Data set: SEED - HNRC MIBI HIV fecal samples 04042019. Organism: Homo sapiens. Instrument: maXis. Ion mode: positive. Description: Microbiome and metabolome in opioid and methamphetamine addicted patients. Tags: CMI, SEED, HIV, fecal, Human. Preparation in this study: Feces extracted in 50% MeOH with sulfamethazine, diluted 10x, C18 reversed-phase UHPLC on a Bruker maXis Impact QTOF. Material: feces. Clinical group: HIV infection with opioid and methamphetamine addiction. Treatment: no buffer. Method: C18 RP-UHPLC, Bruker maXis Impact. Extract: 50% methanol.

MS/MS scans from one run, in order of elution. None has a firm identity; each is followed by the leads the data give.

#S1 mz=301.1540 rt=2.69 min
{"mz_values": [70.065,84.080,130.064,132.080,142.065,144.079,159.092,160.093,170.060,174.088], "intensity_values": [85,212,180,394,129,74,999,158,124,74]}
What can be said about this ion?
Ion formula probably C17H21N2O3+.
Peak assignments: 70.065 = C4H8N+ | 84.080 = C5H10N+ | 130.064 = C9H8N+ | 132.080 = C9H10N+ | 142.065 = C10H8N+ | 144.079 = C10H10N+ | 159.092 = C10H11N2+ | 170.060 = C11H8NO+

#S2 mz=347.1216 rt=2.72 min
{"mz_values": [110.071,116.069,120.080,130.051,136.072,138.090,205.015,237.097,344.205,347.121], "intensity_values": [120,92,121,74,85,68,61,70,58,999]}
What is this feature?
Likely Quinoxalinedione + 2Methyl +, Cc1cc2[nH]c(=O)c(=O)n(CC(O)C(O)C(O)CO)c2cc1C (C15H20N2O6, [M+Na]+). This ion alone may not settle the call.
Peak assignments: 120.080 = C8H10N+ | 130.051 = C8H6N2+• | 136.072 = C6H11NNaO+ | 138.090 = C8H12NO+ | 347.121 = precursor

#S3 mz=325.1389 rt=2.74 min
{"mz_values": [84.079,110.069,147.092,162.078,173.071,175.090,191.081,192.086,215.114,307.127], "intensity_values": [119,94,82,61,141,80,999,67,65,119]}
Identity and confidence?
Likely Quinoxalinedione + 2Methyl +, Cc1cc2[nH]c(=O)c(=O)n(CC(O)C(O)C(O)CO)c2cc1C (C15H20N2O6, [M+H]+).
Peak assignments: 173.071 = C10H9N2O+ | 191.081 = C10H11N2O2+ (piece *n1c(=O)c(=O)[nH]c2cc(C)c(C)cc21) | 307.127 = C15H19N2O5+
Candidates for C15H20N2O6 [M+H]+, with the chance of each: Quinoxalinedione + 2Methyl +, Cc1cc2[nH]c(=O)c(=O)n(CC(O)C(O)C(O)CO)c2cc1C: 75% | Cc1cc2[nH]c(=O)c(=O)[nH]c2c(CC(O)C(O)C(O)CO)c1C: 5% | none of these: 20%

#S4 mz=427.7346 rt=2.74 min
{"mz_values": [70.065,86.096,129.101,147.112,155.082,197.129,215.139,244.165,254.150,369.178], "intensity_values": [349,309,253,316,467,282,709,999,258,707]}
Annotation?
Small ions: 147.112 C6H15N2O2+, 129.101 C6H13N2O+, 86.096 C5H12N+, 70.065 C4H8N+.

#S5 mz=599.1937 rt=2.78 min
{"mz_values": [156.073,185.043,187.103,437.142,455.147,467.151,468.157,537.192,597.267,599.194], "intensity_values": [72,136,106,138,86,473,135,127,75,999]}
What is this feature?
Ion formula probably C25H36NaO15+.
Peak assignments: 185.043 = C8H9O5+ | 437.142 = C21H25O10+ | 467.151 = C20H28NaO11+ | 537.192 = C24H34NaO12+ | 599.194 = precursor

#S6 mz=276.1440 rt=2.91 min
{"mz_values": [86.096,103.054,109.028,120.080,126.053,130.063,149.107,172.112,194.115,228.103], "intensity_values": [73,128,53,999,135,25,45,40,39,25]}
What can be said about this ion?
Ion formula probably C12H22NO6+. The call may need more than this one scan.
Peak assignments: 103.054 = C8H7+ | 109.028 = C6H5O2+

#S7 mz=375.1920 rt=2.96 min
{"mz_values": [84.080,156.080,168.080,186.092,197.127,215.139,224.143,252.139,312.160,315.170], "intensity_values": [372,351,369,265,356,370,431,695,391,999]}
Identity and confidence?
Likely formula C20H26N2O5 ([M+H]+, ion C20H27N2O5+).
Peak assignments: 84.080 = C5H10N+ | 156.080 = C11H10N+ | 168.080 = C12H10N+ | 197.127 = C10H17N2O2+ | 215.139 = C10H19N2O3+ | 224.143 = C16H18N+

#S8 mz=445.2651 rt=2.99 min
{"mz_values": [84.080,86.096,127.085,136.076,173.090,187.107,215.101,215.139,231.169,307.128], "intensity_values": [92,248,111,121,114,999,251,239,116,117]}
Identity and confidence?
Ion formula probably C20H37N4O7+.
Peak assignments: 84.080 = C5H10N+ | 86.096 = C5H12N+ | 127.085 = C6H11N2O+ | 136.076 = C8H10NO+ | 187.107 = C8H15N2O3+ | 215.101 = C9H15N2O4+ | 231.169 = C11H23N2O3+

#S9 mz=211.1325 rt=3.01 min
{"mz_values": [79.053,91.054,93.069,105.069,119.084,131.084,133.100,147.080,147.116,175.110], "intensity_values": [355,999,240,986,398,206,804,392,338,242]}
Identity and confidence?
Likely formula C12H18O3 ([M+H]+, ion C12H19O3+).
Peak assignments: 79.053 = C6H7+ | 91.054 = C7H7+ | 93.069 = C7H9+ | 105.069 = C8H9+ | 119.084 = C9H11+ | 131.084 = C10H11+ | 133.100 = C10H13+ | 147.080 = C10H11O+ | 147.116 = C11H15+
Candidates for C12H18O3 [M+H]+, with the chance of each: Jasmonic acid, CCC=CCC1C(=O)CCC1CC(=O)O: 16% | none of these: 84%

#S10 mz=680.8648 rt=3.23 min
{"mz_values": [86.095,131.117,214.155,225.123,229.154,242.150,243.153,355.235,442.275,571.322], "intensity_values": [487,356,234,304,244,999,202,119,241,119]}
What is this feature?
Small ions: 131.117 C6H15N2O+, 86.095 C5H12N+.

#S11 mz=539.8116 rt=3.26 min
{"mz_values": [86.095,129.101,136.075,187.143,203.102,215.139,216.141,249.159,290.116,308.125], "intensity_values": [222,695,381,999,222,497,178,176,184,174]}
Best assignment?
Small ions: 136.075 C8H10NO+, 129.101 C6H13N2O+, 86.095 C5H12N+.

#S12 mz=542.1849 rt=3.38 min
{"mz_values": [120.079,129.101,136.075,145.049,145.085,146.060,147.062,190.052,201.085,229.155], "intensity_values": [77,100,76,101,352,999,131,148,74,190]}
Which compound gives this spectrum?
Small ions: 145.085 C7H13O3+, 145.049 C6H9O4+, 136.075 C8H10NO+, 129.101 C6H13N2O+.

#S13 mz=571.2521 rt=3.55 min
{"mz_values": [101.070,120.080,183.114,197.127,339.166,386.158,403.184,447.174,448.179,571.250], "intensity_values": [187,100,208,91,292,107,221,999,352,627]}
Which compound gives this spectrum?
Ion formula probably C30H34F3N4O4+.
Peak assignments: 101.070 = C4H9N2O+ | 120.080 = C8H10N+ | 183.114 = C6H16FN2O3+ | 197.127 = C10H17N2O2+ | 339.166 = C18H22F3N2O+ | 403.184 = C27H25F2O+ | 571.250 = precursor

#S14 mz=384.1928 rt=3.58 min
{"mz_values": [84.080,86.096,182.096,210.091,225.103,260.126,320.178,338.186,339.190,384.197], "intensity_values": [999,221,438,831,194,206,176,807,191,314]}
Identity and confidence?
Precursor loses CH2O2 to 338.186. Small ions: 86.096 C5H12N+, 84.080 C5H10N+.

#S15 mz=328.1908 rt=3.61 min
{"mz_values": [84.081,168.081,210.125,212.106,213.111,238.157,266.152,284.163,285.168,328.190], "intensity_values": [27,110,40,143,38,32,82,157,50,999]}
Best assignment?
Ion formula probably C20H26NO3+.
Peak assignments: 168.081 = C12H10N+ | 210.125 = C12H18O3+• | 212.106 = C14H14NO+ | 238.157 = C17H20N+ | 266.152 = C18H20NO+ | 284.163 = C18H22NO2+ | 328.190 = precursor

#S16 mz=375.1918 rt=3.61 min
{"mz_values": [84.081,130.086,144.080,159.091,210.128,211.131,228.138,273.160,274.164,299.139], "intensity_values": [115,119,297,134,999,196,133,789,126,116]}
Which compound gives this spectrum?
Ion formula probably C20H27N2O5+.
Peak assignments: 84.081 = C5H10N+ | 130.086 = C6H12NO2+ | 144.080 = C10H10N+ | 159.091 = C10H11N2+ | 210.128 = C15H16N+

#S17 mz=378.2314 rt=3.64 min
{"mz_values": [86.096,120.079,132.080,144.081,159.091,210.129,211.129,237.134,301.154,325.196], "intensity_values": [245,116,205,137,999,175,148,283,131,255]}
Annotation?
Small ions: 159.091 C10H11N2+, 132.080 C9H10N+, 86.096 C5H12N+.

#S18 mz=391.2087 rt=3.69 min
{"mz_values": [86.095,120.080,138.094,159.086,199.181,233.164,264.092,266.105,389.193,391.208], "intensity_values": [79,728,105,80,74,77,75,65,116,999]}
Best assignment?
Small ions: 120.080 C8H10N+.

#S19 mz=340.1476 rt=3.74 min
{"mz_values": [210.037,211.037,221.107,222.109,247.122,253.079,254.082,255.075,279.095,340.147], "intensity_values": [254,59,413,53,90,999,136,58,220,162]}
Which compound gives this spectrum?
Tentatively Quetiapine Hydroxy Impurity, OCCN1CCN(C2=Nc3ccccc3Sc3ccccc32)CC1 (C19H21N3OS, [M+H]+). Likely class: Benzothiazepines.
Peak assignments: 210.037 = C13H8NS+ | 221.107 = C15H13N2+ | 247.122 = C17H15N2+ | 253.079 = C15H13N2S+ | 279.095 = C17H15N2S+ | 340.147 = precursor
Candidates for C19H21N3OS [M+H]+, with the chance of each: Quetiapine Hydroxy Impurity, OCCN1CCN(C2=Nc3ccccc3Sc3ccccc32)CC1: 69% | [CH2-][S+]1C2=C(C=C=C2)C(N2CCN(CCO)CC2)=Nc2ccccc21 (in silico): 3% | none of these: 28%

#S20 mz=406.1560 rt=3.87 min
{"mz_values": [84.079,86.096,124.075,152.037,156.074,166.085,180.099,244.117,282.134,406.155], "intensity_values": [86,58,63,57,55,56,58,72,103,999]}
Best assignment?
Ion formula C21H25N3NaO2S+; adduct and structure open. This ion alone may not settle the call.
Peak assignments: 86.096 = C5H12N+ | 124.075 = C7H10NO+ | 156.074 = C4H11N3NaO2+ | 166.085 = C9H12NO2+ | 180.099 = C8H15NNaO2+ | 244.117 = C12H17N2NaO2+• | 406.155 = precursor

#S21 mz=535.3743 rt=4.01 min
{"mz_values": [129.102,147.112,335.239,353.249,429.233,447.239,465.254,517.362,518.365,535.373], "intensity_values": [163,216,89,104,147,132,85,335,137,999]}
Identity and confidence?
Likely formula C30H50N2O6 ([M+H]+, ion C30H51N2O6+).

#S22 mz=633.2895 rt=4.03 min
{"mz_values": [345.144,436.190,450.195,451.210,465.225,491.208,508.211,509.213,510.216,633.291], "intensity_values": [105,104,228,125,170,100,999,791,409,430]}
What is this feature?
Ion formula probably C34H41N4O8+.
Peak assignments: 436.190 = C29H26NO3+ | 491.208 = C32H29NO4+• | 508.211 = C32H30NO5+ | 633.291 = precursor

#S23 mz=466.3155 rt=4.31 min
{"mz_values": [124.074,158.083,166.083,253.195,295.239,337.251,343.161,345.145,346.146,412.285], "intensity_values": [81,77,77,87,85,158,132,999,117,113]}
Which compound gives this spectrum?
Ion formula probably C26H44NO6+. Some main peaks are unassigned, so the spectrum may be mixed.

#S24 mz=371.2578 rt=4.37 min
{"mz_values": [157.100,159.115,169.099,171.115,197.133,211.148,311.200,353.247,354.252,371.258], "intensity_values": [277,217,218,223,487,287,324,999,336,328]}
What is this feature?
Ion formula C24H35O3+; adduct and structure open. May be an in-source fragment.
Peak assignments: 157.100 = C12H13+ | 159.115 = C12H15+ | 169.099 = C13H13+ | 197.133 = C15H17+ | 211.148 = C16H19+ | 311.200 = C21H27O2+ | 371.258 = precursor

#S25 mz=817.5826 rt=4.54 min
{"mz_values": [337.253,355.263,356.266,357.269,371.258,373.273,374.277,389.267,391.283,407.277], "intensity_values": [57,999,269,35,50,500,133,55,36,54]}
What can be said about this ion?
Ion formula C48H81O10+; adduct and structure open.

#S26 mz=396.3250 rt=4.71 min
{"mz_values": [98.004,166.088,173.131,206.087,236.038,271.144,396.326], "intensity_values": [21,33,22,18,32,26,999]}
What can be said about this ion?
Ion formula C27H42NO+; adduct and structure open. This scan alone may not settle the call.

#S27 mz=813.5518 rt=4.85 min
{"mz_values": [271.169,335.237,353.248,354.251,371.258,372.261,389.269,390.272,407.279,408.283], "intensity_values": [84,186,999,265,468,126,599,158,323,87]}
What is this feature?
Ion formula C48H77O10+; adduct and structure open.

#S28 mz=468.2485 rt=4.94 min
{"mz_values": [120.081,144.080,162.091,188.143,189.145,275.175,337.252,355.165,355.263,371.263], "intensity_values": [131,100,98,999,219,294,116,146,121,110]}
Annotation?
Small ions: 144.080 C10H10N+, 120.081 C8H10N+.

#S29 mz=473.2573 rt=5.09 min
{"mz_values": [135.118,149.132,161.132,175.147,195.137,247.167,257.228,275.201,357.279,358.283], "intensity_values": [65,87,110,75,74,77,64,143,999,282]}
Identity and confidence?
Ion formula C24H41O7S+; adduct and structure open.

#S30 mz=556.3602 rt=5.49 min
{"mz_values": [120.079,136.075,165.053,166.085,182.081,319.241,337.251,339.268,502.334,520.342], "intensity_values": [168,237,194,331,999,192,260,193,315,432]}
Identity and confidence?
[M+H]+ of C33H49NO6; probably Tyr-CDCA, CC(CCC(=O)NC(Cc1ccc(O)cc1)C(=O)O)C1CCC2C3C(O)CC4CC(O)CCC4(C)C3CCC12C or a near isomer. Likely class: Steroids and steroid derivatives.
Peak assignments: 120.079 = C8H10N+ | 136.075 = C8H10NO+ | 165.053 = C9H9O3+ | 166.085 = C9H12NO2+ | 182.081 = C9H12NO3+ | 319.241 = C24H31+ | 337.251 = C24H33O+
Candidates for C33H49NO6 [M+H]+, with the chance of each: Tyr-DCA, CC(CCC(=O)NC(Cc1ccc(O)cc1)C(=O)O)C1CCC2C3CCC4CC(O)CCC4(C)C3CC(O)C12C: 7% | Tyr-CDCA, CC(CCC(=O)NC(Cc1ccc(O)cc1)C(=O)O)C1CCC2C3C(O)CC4CC(O)CCC4(C)C3CCC12C: 3% | none of these: 90%

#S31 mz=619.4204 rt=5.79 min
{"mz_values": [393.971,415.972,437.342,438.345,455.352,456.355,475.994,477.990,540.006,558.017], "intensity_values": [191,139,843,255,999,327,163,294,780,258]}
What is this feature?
Ion formula C36H59O8+; adduct and structure open. Some main peaks are unassigned, so the spectrum may be mixed.

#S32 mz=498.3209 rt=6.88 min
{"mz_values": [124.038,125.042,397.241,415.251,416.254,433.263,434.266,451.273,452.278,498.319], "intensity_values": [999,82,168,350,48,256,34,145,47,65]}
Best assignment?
Likely formula C30H43NO5 ([M+H]+, ion C30H44NO5+). This scan alone may not settle the call.
Peak assignments: 124.038 = C6H6NO2+ | 498.319 = precursor
Candidates for C30H43NO5 [M+H]+, with the chance of each: CC(CCC(=O)O)C1CCC2C3C(O)CC4CC(OC(=O)c5ccncc5)CCC4(C)C3CCC12C (in silico): 7% | CC(CCC(=O)O)C1CCC2C3C(O)CC4CC(OC(=O)c5cccnc5)CCC4(C)C3CCC12C (in silico): 5% | none of these: 88%
